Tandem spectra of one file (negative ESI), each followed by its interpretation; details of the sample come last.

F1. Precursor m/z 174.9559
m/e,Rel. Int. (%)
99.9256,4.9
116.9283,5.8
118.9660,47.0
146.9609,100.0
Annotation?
Probably not a sample metabolite as such: calcium adduct ion, CaC3H3O6-. CE 25.

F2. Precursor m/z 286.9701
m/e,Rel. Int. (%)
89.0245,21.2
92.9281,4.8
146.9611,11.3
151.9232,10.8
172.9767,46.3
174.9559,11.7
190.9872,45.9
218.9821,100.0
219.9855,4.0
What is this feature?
Likely inorganic or metal-containing ion. CE 25.

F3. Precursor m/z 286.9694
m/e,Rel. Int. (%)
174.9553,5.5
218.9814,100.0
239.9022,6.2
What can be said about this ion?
Likely inorganic or metal-containing ion. CE 10.

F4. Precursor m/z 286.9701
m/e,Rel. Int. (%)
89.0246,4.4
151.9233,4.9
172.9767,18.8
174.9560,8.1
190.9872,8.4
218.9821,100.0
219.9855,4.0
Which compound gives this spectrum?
Likely inorganic or metal-containing ion. CE 20.

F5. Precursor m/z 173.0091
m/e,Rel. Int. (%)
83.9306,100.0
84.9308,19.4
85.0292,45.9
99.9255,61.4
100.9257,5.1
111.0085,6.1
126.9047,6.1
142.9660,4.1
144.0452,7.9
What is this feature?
Likely formula C6H6O6 ([M-H]-, ion C6H5O6-). Much of the strong signal is not assigned to this ion. CE 50.

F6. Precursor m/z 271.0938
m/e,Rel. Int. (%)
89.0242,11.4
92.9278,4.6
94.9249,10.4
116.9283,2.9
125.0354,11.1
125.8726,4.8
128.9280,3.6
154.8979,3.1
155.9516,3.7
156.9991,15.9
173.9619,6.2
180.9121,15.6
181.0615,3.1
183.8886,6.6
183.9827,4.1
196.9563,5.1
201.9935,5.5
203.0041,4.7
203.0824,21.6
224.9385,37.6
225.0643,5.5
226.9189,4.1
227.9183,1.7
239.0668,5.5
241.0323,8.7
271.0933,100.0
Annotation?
Neutral losses: CH4O to 239.0668, C6H10O4 to 125.0354. Small ions: 125.0354 C5H5N2O2-, 89.0242 C3H5O3-. Possible markers: 89.0242 (lactate). CE 20.

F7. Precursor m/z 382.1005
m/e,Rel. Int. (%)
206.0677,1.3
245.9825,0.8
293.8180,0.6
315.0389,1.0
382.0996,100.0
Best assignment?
Likely formula C14H17N5O8 ([M-H]-, ion C14H16N5O8-). CE 10.

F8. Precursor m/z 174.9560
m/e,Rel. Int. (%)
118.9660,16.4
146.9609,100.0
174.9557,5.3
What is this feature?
Likely inorganic or metal-containing ion. CE 20.

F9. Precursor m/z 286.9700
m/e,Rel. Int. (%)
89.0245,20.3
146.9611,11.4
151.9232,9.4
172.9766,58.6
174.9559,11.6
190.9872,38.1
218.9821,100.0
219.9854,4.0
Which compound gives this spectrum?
Likely inorganic or metal-containing ion. CE 25.

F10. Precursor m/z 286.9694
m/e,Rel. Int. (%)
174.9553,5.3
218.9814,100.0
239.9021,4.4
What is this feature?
Likely inorganic or metal-containing ion. CE 10.

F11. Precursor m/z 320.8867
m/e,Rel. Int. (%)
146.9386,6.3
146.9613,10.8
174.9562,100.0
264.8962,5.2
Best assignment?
Likely inorganic or metal-containing ion. CE 20.

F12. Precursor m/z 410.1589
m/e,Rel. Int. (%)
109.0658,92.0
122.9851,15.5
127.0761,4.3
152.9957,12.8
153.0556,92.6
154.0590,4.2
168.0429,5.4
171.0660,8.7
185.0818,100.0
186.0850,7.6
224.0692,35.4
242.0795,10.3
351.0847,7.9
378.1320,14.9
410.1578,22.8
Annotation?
Neutral losses: CH4O to 378.1320. Ranked ion formulas (unconfirmed): C16H29NO9P- 0.66. Assuming C16H29NO9P-: main product ions: 378.1320 C15H25NO8P-, 351.0847 C13H20O9P-, 242.0795 C7H17NO6P-, 224.0692 C7H15NO5P-, 185.0818 C9H13O4-, 171.0660 C8H11O4-, 168.0429 C4H11NO4P-, 153.0556 C8H9O3-, 152.9957 C3H6O5P-, 127.0761 C7H11O2-, 122.9851 C2H4O4P-, 109.0658 C7H9O-. CE 25.

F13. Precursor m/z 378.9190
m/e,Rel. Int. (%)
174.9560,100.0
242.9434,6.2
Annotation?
Likely inorganic or metal-containing ion. CE 25.

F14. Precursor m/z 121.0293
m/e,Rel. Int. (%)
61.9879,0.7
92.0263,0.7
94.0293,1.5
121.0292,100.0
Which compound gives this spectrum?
Composition C7H5O2-; not identified further. CE 20.

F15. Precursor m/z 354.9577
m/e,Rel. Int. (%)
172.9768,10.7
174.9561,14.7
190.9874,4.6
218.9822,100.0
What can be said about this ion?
Likely inorganic or metal-containing ion. CE 25.

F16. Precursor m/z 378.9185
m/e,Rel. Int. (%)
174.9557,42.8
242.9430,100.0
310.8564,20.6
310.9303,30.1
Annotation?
Likely inorganic or metal-containing ion. CE 10.

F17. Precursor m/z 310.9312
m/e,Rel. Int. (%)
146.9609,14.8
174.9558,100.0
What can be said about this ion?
Likely inorganic or metal-containing ion. CE 25.

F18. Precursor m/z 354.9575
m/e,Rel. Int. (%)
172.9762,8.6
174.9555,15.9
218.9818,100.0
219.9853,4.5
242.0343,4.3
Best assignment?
Likely inorganic or metal-containing ion. CE 25.

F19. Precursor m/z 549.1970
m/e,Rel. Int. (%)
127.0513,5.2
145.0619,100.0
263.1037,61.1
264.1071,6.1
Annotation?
Small ions: 145.0619 C5H9N2O3-, 127.0513 C5H7N2O2-. CE 30.

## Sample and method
Study organism: Homo sapiens
Dataset: Recurrent unidentified spectra of human plasma (consensus spectra)
